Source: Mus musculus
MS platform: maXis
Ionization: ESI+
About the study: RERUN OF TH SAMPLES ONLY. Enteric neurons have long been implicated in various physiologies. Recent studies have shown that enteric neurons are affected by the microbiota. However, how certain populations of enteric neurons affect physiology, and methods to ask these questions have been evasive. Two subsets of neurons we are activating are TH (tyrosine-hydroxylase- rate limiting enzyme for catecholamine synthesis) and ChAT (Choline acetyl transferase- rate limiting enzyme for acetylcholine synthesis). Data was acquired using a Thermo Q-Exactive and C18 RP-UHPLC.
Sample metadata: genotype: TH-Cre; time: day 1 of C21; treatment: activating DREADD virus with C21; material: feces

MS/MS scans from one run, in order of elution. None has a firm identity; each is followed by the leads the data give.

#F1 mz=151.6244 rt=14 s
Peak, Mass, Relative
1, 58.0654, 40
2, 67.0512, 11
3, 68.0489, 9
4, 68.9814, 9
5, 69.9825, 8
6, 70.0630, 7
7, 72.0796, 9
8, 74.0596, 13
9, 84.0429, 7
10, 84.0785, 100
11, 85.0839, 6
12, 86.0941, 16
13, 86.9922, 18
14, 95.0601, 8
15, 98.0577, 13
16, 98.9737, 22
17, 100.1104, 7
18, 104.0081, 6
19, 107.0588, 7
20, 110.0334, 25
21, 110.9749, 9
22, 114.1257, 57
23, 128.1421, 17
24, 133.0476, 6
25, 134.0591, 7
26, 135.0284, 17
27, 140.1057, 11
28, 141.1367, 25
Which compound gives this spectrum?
Not annotated.

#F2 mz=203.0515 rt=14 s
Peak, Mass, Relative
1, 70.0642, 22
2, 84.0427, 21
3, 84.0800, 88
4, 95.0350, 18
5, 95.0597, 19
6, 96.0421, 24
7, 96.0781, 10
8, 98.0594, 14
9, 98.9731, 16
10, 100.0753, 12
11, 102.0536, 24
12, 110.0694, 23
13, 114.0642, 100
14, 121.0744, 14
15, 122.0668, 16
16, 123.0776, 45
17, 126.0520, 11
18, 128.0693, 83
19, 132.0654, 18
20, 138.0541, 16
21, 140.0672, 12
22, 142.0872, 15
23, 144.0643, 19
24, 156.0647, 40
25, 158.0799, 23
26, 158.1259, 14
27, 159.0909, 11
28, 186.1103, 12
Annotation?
By mass alone: 138.0541 C7H8NO2+, 95.0597 C5H7N2+.

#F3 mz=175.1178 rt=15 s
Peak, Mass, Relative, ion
1, 70.0649, 100, C4H8N+
2, 72.0791, 17, C4H10N+
3, 82.0644, 28, C5H8N+ (loss of CH7N3O2)
4, 84.0445, 20, C4H6NO+ (loss of C2H9N3O)
5, 84.0798, 64, C5H10N+ (loss of CH5N3O2)
6, 87.0425, 16, C4H7O2+ (loss of C2H8N4)
7, 88.0384, 13, C3H6NO2+ (loss of C3H9N3)
8, 96.0430, 10, C5H6NO+ (loss of CH9N3O)
9, 96.0786, 13, 
10, 98.0575, 18, 
11, 100.0742, 18, C5H10NO+ (loss of CH5N3O)
12, 107.0571, 9, 
13, 110.0936, 10, 
14, 112.0740, 12, 
15, 112.1094, 57, 
16, 113.0713, 23, 
17, 114.0557, 20, 
18, 116.0689, 27, C5H10NO2+ (loss of CH5N3)
19, 121.0369, 9, 
20, 128.0697, 23, 
21, 128.1068, 14, 
22, 130.0859, 14, 
23, 136.9306, 10, 
24, 140.1057, 15, 
25, 156.0990, 12, 
26, 158.0902, 9, C6H12N3O2+ (loss of NH3)
27, 159.0717, 18, 
28, 175.1169, 14, precursor
Best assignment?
Ion formula C6H15N4O2+; adduct and structure open. This scan alone may not settle the call.
Chance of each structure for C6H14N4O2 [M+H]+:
  Arginine, NC(N)=NCCCC(N)C(=O)O: 0.18
  2-amino-5-(carbamoylamino)pentanamide, NC(=O)NCCCC(N)C(N)=O: 0.06
  other: 0.76

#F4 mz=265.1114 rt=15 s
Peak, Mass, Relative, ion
1, 70.0644, 8, C4H8N+
2, 81.0436, 13, C4H5N2+
3, 84.0792, 55, C5H10N+
4, 95.0585, 13, C5H7N2+
5, 96.0429, 26, C5H6NO+
6, 98.9737, 26, 
7, 110.0684, 15, 
8, 122.0695, 100, C6H8N3+
9, 123.0539, 9, C6H7N2O+
10, 123.0754, 11, 
11, 126.0523, 10, C4H6N4O+•
12, 130.0842, 25, 
13, 132.0725, 8, 
14, 135.0280, 8, C5H3N4O+
15, 135.0885, 13, 
16, 136.0370, 10, 
17, 136.0796, 9, 
18, 137.0448, 11, C5H5N4O+
19, 144.0466, 33, C6H10NOS+
20, 150.0524, 20, C6H6N4O+•
21, 152.0553, 19, 
22, 158.9947, 8, 
23, 165.1023, 9, 
24, 174.0950, 8, 
25, 179.0438, 18, 
26, 197.0539, 20, 
27, 219.0734, 8, 
28, 235.1431, 10, 
Annotation?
Tentative composition C12H17N4OS+. Likely class: Diazines.

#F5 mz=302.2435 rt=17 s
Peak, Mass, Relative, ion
1, 70.0637, 5, C4H8N+
2, 84.0800, 19, C5H10N+
3, 110.0701, 6, C5H8N3+
4, 112.1103, 5, C7H14N+
5, 116.0704, 4, C5H10NO2+
6, 122.0667, 6, 
7, 130.0846, 5, C6H12NO2+
8, 148.0746, 7, C9H10NO+
9, 150.0890, 7, C9H12NO+
10, 152.0709, 6, 
11, 156.0997, 7, C8H14NO2+
12, 158.0919, 4, 
13, 166.0842, 4, C9H12NO2+
14, 176.0687, 10, 
15, 177.1003, 5, 
16, 179.0827, 5, 
17, 184.0971, 12, 
18, 185.0930, 5, 
19, 194.0798, 13, 
20, 197.1633, 7, C11H21N2O+
21, 199.1420, 13, C10H19N2O2+
22, 215.1731, 8, C11H23N2O2+ (loss of C4H9NO)
23, 221.0892, 7, 
24, 238.1217, 4, 
25, 239.1011, 6, 
26, 243.1695, 100, C12H23N2O3+ (loss of C3H9N)
27, 244.1720, 9, 
28, 257.1106, 19, 
What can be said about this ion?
Tentative composition C15H32N3O3+.

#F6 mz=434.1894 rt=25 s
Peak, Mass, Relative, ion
1, 107.9932, 6, C2H6NS2+
2, 110.0965, 7, C7H12N+
3, 112.1100, 5, C7H14N+
4, 127.0851, 15, C6H11N2O+
5, 151.0833, 6, 
6, 155.1168, 5, C8H15N2O+
7, 159.0559, 8, 
8, 169.0966, 62, C8H13N2O2+
9, 170.1004, 5, 
10, 183.1110, 8, C9H15N2O2+
11, 201.0696, 36, 
12, 202.0716, 5, 
13, 215.0833, 9, 
14, 235.0558, 9, 
15, 240.1698, 11, 
16, 257.1969, 12, 
17, 272.1409, 8, C12H22N3O2S+
18, 289.1655, 8, C12H25N4O2S+
19, 304.1141, 6, 
20, 306.1327, 6, 
21, 323.1523, 16, 
22, 374.1654, 9, C15H28N5O2S2+ (loss of C2H4O2)
23, 375.1564, 7, 
24, 392.1762, 21, C15H30N5O3S2+ (loss of C2H2O)
25, 393.1878, 5, 
26, 416.1764, 13, C17H30N5O3S2+ (loss of H2O)
27, 432.1987, 5, 
28, 434.1881, 100, precursor
Identity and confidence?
C17H32N5O4S2+; most likely C17H31N5O4S2 as [M+H]+. No structure assigned.

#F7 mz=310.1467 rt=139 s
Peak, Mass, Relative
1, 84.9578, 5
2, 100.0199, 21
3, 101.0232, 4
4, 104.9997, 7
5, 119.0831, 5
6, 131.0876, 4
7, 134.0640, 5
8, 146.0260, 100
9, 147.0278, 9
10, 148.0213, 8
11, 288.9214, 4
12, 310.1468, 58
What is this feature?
Formula candidates: C16H24NO3S+, score 0.69. The first would be C16H23NO3S as [M+H]+. Under C16H24NO3S+: peaks explained: 148.0213 C8H6NS+, 146.0260 C5H8NO2S+, 131.0876 C7H15S+, 104.9997 C3H5O2S+, 100.0199 C4H6NS+.

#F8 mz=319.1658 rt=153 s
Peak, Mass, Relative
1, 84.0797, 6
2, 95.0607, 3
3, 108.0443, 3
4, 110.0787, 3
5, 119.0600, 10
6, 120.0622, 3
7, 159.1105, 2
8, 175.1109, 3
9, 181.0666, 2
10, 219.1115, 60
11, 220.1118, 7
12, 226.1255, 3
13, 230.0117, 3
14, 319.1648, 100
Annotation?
By mass alone: 84.0797 C5H10N+. Formula candidates: C17H23N2O4+, score 0.41.

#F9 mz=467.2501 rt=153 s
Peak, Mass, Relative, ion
1, 84.0801, 3, C5H10N+
2, 126.0892, 2, C7H12NO+
3, 128.0695, 2, C6H10NO2+
4, 129.1019, 2, C6H13N2O+
5, 130.0846, 3, C6H12NO2+
6, 155.1174, 3, C8H15N2O+
7, 191.1163, 5, C11H15N2O+
8, 193.1303, 3, C11H17N2O+
9, 201.1208, 4, C9H17N2O3+
10, 252.1708, 6, C18H22N+
11, 296.1592, 3, 
12, 318.2167, 13, 
13, 319.2225, 5, 
14, 320.1969, 3, 
15, 338.2048, 2, C17H28N3O4+
16, 362.2070, 25, 
17, 363.2108, 6, 
18, 379.2362, 4, 
19, 379.2724, 5, 
20, 380.2172, 5, 
21, 381.2479, 6, C19H33N4O4+ (loss of C3H2O3)
22, 421.2431, 4, C21H33N4O5+ (loss of CH2O2)
23, 423.2570, 9, C21H35N4O5+ (loss of CO2)
24, 424.2541, 3, 
25, 425.2379, 15, C20H33N4O6+ (loss of C2H2O)
26, 426.2328, 4, C21H34N2O7+•
27, 427.2440, 2, 
28, 467.2483, 100, precursor
What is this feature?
Tentative composition C22H35N4O7+.
Chance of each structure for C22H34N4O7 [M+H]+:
  CC(=O)NC(CCCCN=c1ccn(CCCCC(NC(C)=O)C(=O)O)c(C)c1O)C(=O)O: 0.23
  other: 0.77

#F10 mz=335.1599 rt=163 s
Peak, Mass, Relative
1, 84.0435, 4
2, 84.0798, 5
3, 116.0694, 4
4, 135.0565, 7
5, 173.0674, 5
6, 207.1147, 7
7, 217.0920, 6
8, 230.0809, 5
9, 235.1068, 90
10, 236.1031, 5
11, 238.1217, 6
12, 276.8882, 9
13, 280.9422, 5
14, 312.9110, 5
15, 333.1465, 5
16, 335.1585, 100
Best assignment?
By mass alone: 84.0798 C5H10N+. Formula candidates: C17H23N2O5+, score 0.33.

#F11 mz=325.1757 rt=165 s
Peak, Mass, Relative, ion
1, 88.0206, 2, 
2, 101.0592, 5, C5H9O2+
3, 107.0482, 3, C7H7O+
4, 110.0703, 2, 
5, 126.0533, 9, C6H8NO2+
6, 129.1026, 2, 
7, 132.0533, 2, 
8, 146.0990, 2, 
9, 179.1147, 3, 
10, 207.1114, 25, C11H15N2O2+
11, 225.1221, 22, C11H17N2O3+
12, 226.1063, 2, C11H16NO4+ (loss of C5H9NO)
13, 226.1276, 5, 
14, 235.1266, 3, C9H19N2O5+ (loss of C7H6)
15, 259.1019, 3, 
16, 262.9264, 3, 
17, 280.9437, 3, 
18, 307.1629, 11, C16H23N2O4+ (loss of H2O)
19, 308.1638, 3, 
20, 325.1751, 100, precursor
Which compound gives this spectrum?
Tentative composition C16H25N2O5+. The call may need more than this one scan.

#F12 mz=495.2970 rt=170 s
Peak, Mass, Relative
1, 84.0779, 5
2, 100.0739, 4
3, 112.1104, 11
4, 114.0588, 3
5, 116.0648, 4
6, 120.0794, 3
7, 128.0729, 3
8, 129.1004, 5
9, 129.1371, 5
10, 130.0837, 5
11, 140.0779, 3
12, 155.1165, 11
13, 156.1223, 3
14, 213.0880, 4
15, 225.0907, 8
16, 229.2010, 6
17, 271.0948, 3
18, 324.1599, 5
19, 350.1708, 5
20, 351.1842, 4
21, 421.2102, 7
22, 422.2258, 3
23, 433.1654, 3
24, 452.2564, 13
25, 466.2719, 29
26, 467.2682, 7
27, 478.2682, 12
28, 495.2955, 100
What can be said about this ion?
C28H39N4O4+; most likely C28H38N4O4 as [M+H]+. No structure assigned.

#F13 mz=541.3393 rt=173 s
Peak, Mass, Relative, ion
1, 112.1103, 12, C7H14N+
2, 116.0698, 3, C5H10NO2+
3, 120.0797, 4, C8H10N+
4, 129.1004, 7, C6H13N2O+
5, 129.1368, 14, C7H17N2+
6, 130.0863, 3, 
7, 151.0739, 10, C9H11O2+
8, 155.1165, 4, C8H15N2O+
9, 191.0685, 60, C11H11O3+
10, 192.0721, 12, 
11, 206.1186, 6, 
12, 210.0798, 4, 
13, 229.1332, 4, 
14, 247.1483, 6, 
15, 248.1279, 9, C17H16N2+•
16, 249.1353, 5, C17H17N2+
17, 277.1868, 7, C16H25N2O2+
18, 303.1685, 7, C17H23N2O3+
19, 319.2009, 5, 
20, 351.2769, 3, C24H35N2+
21, 360.2263, 6, 
22, 362.2475, 6, 
23, 377.2528, 26, 
24, 378.2577, 3, 
25, 467.2535, 4, 
26, 495.2148, 3, 
27, 524.3130, 7, 
28, 541.3373, 100, precursor
What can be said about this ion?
C30H45N4O5+; most likely C30H44N4O5 as [M+H]+. No structure assigned.

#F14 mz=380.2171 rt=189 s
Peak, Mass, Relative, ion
1, 74.0584, 8, C3H8NO+
2, 82.0637, 6, C5H8N+
3, 86.0956, 18, C5H12N+
4, 95.0600, 6, C5H7N2+
5, 101.0696, 16, C4H9N2O+
6, 110.0698, 8, C5H8N3+
7, 120.0799, 9, C8H10N+
8, 130.0837, 6, 
9, 136.0711, 5, C3H10N3O3+
10, 137.0559, 6, 
11, 142.1203, 22, C8H16NO+
12, 156.1094, 6, 
13, 169.1334, 7, 
14, 187.1418, 100, C9H19N2O2+
15, 188.1435, 10, 
16, 218.1144, 5, C13H16NO2+
17, 249.1620, 5, 
18, 266.0570, 5, 
19, 316.0089, 6, 
20, 325.1652, 5, 
Annotation?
[M+H]+ of C19H29N3O5; a weak lead is Thr-Ile-Phe, CCC(C)C(NC(=O)C(N)C(C)O)C(=O)NC(Cc1ccccc1)C(=O)O or something close to it.
Chance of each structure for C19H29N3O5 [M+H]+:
  Thr-Ile-Phe, CCC(C)C(NC(=O)C(N)C(C)O)C(=O)NC(Cc1ccccc1)C(=O)O: 0.08
  Ile-Thr-Phe, CCC(C)C(N)C(=O)NC(C(=O)NC(Cc1ccccc1)C(=O)O)C(C)O: 0.05
  Leu-Thr-Phe, CC(C)CC(N)C(=O)NC(C(=O)NC(Cc1ccccc1)C(=O)O)C(C)O: 0.04
  Thr-Leu-Phe, CC(C)CC(NC(=O)C(N)C(C)O)C(=O)NC(Cc1ccccc1)C(=O)O: 0.04
  other: 0.79

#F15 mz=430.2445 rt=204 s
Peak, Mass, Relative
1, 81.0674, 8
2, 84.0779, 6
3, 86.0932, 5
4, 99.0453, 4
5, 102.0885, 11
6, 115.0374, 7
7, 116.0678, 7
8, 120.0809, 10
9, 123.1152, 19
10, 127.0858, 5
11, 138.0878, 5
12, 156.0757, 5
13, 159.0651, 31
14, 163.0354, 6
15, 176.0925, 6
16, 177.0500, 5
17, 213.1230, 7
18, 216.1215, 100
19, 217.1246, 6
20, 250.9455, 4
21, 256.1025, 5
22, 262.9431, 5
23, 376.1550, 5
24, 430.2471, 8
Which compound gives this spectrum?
By mass alone: 123.1152 C9H15+, 115.0374 C5H7O3+.

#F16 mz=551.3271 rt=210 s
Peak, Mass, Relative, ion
1, 84.0793, 4, C5H10N+
2, 113.9637, 4, 
3, 116.0710, 6, 
4, 120.0806, 4, C8H10N+
5, 129.1004, 6, C6H13N2O+
6, 136.0740, 5, C8H10NO+
7, 138.1121, 4, 
8, 146.0791, 4, C6H12NO3+
9, 147.1120, 4, C6H15N2O2+
10, 227.1263, 4, 
11, 229.1513, 4, C11H21N2O3+
12, 233.1632, 4, C14H21N2O+
13, 239.0773, 4, C11H13NO5+•
14, 248.1233, 5, C9H18N3O5+
15, 310.1373, 4, C14H20N3O5+
16, 343.1556, 5, C23H21NO2+•
17, 371.2367, 4, C18H33N3O5+•
18, 387.2258, 5, 
19, 551.3215, 100, precursor
Which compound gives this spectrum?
Tentative composition C31H43N4O5+. This scan alone may not settle the call.
Chance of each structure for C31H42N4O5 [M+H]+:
  COc1ccc(C=CC(=O)N2CCCCN(C=O)CCCNC(c3ccccc3)CC(=O)NCCC2)cc1OC (in silico): 0.11
  other: 0.89

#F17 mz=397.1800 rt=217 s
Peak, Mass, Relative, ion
1, 147.0655, 3, 
2, 148.0743, 9, C9H10NO+
3, 149.0780, 2, 
4, 162.0889, 5, C10H12NO+
5, 164.1063, 3, 
6, 176.1047, 10, C11H14NO+
7, 177.1102, 3, 
8, 188.1067, 4, 
9, 190.1223, 4, 
10, 191.1302, 3, 
11, 192.1011, 6, C11H14NO2+
12, 192.1363, 20, C12H18NO+
13, 206.1531, 2, 
14, 216.1358, 13, C14H18NO+
15, 217.1374, 2, 
16, 234.1475, 100, C14H20NO2+
17, 235.1496, 11, 
Identity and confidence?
Tentative composition C19H29N2O5S+.

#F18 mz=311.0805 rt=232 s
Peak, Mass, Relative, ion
1, 92.0482, 21, C6H6N+ (*c1ccc(N)cc1)
2, 108.0430, 36, C6H6NO+
3, 109.0465, 2, 
4, 125.0565, 3, 
5, 127.0490, 4, 
6, 141.0522, 4, 
7, 154.0600, 10, C6H8N3O2+ (*Nc1cc(OC)nc(OC)n1)
8, 155.0672, 6, 
9, 156.0099, 38, C6H6NO2S+ (*S(=O)(=O)c1ccc(N)cc1)
10, 156.0751, 100, C6H10N3O2+ (*Nc1cc(OC)nc(OC)n1)
11, 157.0126, 3, 
12, 157.0775, 7, 
13, 173.0573, 8, 
14, 218.0213, 9, C6H8N3O4S+ (*S(=O)(=O)Nc1cc(OC)nc(OC)n1)
15, 230.0783, 5, 
16, 245.1019, 13, C12H13N4O2+ (loss of H2O2S)
17, 311.0794, 19, precursor
Which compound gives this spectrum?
[M+H]+ of C12H14N4O4S, probably Sulfadimethoxine, COc1cc(NS(=O)(=O)c2ccc(N)cc2)nc(OC)n1. Likely class: Benzene and substituted derivatives.
Chance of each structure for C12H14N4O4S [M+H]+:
  Sulfadimethoxine, COc1cc(NS(=O)(=O)c2ccc(N)cc2)nc(OC)n1: 0.79
  sulphamoprine, COc1cc(OC)nc(NS(=O)(=O)c2ccc(N)cc2)n1: 0.09
  Sulfadoxine, COc1ncnc(NS(=O)(=O)c2ccc(N)cc2)c1OC: 0.05
  other: 0.07

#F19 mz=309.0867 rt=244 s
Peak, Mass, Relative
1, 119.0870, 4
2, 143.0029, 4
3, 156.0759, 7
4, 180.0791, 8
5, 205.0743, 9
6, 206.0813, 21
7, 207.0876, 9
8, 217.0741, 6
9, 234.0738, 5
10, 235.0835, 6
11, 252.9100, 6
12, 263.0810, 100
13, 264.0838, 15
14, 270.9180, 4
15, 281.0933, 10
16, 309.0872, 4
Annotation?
Tentative composition C17H13N2O4+. The call may need more than this one scan.
